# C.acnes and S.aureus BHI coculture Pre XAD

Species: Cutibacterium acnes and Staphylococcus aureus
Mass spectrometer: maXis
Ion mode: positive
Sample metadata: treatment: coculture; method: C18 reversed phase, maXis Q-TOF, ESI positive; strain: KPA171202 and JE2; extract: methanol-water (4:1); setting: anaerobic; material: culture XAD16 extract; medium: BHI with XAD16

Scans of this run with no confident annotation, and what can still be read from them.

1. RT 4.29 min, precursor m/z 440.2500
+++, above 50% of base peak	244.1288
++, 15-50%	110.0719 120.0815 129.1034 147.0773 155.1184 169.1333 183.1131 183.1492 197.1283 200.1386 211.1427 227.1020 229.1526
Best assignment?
Fragment formulas: 244.1288 C10H18N3O4+, 200.1386 C9H18N3O2+. Tentative composition C20H34N5O6+. Estimated probability 0.51.

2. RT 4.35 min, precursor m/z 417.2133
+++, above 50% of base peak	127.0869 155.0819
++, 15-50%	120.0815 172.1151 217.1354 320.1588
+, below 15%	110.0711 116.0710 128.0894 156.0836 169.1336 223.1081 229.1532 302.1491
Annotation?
Low-mass fragments fit 169.1336 C9H17N2O+, 155.0819 C7H11N2O2+, 127.0869 C6H11N2O+, 120.0815 C8H10N+, 116.0710 C5H10NO2+, 110.0711 C5H8N3+. Possible markers: 120.0815 (phenylalanine immonium). Formula: undetermined. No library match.

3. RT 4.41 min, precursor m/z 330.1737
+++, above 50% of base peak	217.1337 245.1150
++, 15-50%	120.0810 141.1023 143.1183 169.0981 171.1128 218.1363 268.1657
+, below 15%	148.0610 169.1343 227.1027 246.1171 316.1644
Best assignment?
Low-mass fragments fit 171.1128 C8H15N2O2+, 143.1183 C7H15N2O+, 141.1023 C7H13N2O+, 120.0810 C8H10N+. Possible markers: 120.0810 (phenylalanine immonium). Formula: undetermined. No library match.

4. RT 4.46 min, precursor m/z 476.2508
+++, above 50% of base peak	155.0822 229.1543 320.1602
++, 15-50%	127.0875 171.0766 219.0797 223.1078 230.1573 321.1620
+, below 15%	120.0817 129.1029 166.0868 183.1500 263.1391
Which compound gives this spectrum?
Assigned ions: 320.1602 C16H22N3O4+, 229.1543 C11H21N2O3+. Tentative composition C23H34N5O6+. Estimated probability 0.51.

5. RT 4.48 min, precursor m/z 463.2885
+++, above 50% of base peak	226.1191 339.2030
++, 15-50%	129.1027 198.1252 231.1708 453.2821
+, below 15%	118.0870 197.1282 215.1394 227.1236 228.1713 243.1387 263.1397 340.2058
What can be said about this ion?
Low-mass fragments fit 129.1027 C6H13N2O+, 118.0870 C5H12NO2+. Formula: undetermined. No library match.

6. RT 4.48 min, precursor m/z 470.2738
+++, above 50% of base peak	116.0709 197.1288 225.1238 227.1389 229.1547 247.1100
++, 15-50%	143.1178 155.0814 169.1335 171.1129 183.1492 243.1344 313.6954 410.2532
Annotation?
Neutral losses: C2H4O2 to 410.2532. Low-mass fragments fit 171.1129 C8H15N2O2+, 169.1335 C9H17N2O+, 155.0814 C7H11N2O2+, 143.1178 C7H15N2O+, 116.0709 C5H10NO2+. Formula: undetermined. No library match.

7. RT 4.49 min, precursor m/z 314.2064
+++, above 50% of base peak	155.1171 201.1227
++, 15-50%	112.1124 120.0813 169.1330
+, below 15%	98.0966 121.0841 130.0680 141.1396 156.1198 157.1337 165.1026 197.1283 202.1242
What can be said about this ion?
Fragment formulas: 201.1227 C9H17N2O3+, 155.1171 C8H15N2O+, 120.0813 C8H10N+, 112.1124 C7H14N+. Tentative composition C15H28N3O4+. Estimated probability 0.80.

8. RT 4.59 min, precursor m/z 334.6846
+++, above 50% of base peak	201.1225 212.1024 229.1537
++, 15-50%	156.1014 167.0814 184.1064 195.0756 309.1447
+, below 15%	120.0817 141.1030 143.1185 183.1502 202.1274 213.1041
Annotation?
Formula: undetermined. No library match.
